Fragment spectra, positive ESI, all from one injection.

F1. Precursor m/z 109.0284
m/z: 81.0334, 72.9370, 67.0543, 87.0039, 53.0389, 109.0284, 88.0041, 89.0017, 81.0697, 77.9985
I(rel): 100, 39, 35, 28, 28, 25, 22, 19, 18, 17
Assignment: Composition C6H5O2+; not identified further. RT = 2.3 min

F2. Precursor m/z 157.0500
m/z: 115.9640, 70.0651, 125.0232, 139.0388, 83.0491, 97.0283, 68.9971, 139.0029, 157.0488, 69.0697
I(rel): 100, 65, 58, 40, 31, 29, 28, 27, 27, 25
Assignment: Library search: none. No confident formula. Neutral losses: H2O to 139.0388, CH4O to 125.0232, C2H4O2 to 97.0283, C2H2O3 to 83.0491. Low-mass fragments fit 97.0283 C5H5O2+, 83.0491 C5H7O+, 69.0697 C5H9+. RT = 2.3 min

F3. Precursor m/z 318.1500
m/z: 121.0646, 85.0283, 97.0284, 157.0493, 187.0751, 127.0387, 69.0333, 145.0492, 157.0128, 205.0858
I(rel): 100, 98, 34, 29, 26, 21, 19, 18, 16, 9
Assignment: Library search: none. Formula candidates: C18H21FNO3+ 0.30. Low-mass fragments fit 97.0284 C5H5O2+, 85.0283 C4H5O2+. RT = 2.2 min

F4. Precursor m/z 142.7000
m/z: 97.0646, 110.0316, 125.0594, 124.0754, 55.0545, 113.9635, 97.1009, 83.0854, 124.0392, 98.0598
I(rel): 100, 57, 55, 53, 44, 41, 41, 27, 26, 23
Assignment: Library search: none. No confident formula. RT = 2.1 min

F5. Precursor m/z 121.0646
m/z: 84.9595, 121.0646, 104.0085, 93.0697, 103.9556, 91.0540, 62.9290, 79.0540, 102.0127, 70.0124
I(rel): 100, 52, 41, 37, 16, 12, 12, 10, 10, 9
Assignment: Composition C8H9O+; not identified further. A better scan would help confirm this. Some main peaks are unassigned, so the spectrum may be mixed. RT = 2.2 min

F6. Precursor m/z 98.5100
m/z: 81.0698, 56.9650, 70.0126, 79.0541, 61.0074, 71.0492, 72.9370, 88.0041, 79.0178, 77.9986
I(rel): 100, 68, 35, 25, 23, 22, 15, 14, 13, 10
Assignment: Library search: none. No confident formula. RT = 2.2 min

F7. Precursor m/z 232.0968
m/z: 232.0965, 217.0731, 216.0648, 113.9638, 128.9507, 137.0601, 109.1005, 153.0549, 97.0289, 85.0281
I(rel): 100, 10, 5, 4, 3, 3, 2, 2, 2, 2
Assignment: Best ion formula, uncertain: C13H14NO3+. RT = 2.2 min.
Fragment ions: 232.0965 precursor; 217.0731 C12H11NO3+•; 216.0648 C12H10NO3+ (CH4 lost); 153.0549 C8H9O3+ (C5H5N lost); 137.0601 C8H9O2+ (C5H5NO lost); 97.0289 C5H5O2+; 85.0281 C4H5O2+
Ranked candidates for C13H13NO3 [M+H]+: 5-(2-cyclopropyl-1,3-oxazol-4-yl)-2-methoxyphenol, COc1ccc(-c2coc(C3CC3)n2)cc1O: 0.20; 2-(3,4-dimethoxyphenyl)pyridin-3-ol, COc1ccc(-c2ncccc2O)cc1OC: 0.06; none of these: 0.74

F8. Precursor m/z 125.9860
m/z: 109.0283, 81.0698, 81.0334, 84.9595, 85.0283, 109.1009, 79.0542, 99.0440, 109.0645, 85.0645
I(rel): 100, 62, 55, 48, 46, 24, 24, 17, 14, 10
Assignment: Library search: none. No confident formula. RT = 2.2 min

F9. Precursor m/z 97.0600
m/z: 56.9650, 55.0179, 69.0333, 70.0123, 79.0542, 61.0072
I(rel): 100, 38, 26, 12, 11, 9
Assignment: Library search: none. No confident formula. RT = 2.3 min

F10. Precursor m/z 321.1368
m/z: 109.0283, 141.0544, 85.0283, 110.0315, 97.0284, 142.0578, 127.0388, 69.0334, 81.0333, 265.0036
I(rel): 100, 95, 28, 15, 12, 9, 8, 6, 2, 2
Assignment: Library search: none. No confident formula. Low-mass fragments fit 127.0388 C6H7O3+, 109.0283 C6H5O2+, 97.0284 C5H5O2+, 85.0283 C4H5O2+. RT = 2.2 min

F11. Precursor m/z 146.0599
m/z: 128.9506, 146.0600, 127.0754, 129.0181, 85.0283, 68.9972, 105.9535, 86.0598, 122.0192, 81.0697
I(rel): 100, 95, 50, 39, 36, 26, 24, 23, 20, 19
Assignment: Best ion formula, uncertain: C9H8NO+. Some main peaks are unassigned, so the spectrum may be mixed. RT = 2.3 min

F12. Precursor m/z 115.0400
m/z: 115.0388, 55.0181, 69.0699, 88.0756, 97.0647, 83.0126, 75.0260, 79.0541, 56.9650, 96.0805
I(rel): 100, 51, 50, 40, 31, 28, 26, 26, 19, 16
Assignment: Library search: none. No confident formula. Neutral losses: CH4O to 83.0126, C2H4O2 to 55.0181. Low-mass fragments fit 83.0126 C4H3O2+, 55.0181 C3H3O+. RT = 2.3 min

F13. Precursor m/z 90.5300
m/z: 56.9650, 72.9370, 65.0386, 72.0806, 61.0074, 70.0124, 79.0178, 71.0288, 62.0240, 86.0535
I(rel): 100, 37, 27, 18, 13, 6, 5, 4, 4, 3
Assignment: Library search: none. No confident formula. RT = 2.3 min

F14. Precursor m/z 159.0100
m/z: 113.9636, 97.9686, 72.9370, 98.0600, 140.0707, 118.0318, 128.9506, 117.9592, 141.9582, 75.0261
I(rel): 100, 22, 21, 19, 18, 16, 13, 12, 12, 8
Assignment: Reads as inorganic or metal-containing ion. RT = 2.1 min

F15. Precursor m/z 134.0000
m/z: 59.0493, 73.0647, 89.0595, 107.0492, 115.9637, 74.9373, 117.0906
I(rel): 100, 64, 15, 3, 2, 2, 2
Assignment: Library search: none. No confident formula. RT = 2.1 min

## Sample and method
Listed for the study as a whole: Bacteria, Fungi
MS platform: Q Exactive Plus
Preparation in this study: Wood shavings (20 mg) extracted in 50/50 methanol/water overnight; swabs extracted in ethanol; dried and reconstituted in 5% acetonitrile/water with 0.1% formic acid; reverse phase LC-MS/MS on Q Exactive Plus.
Extract: 50% methanol soak
Method: reverse phase LC-MS/MS, Q Exactive Plus
Material: wood shavings extract
Title: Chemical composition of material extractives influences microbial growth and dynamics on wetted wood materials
Tags: metabolomics, built environment, wood
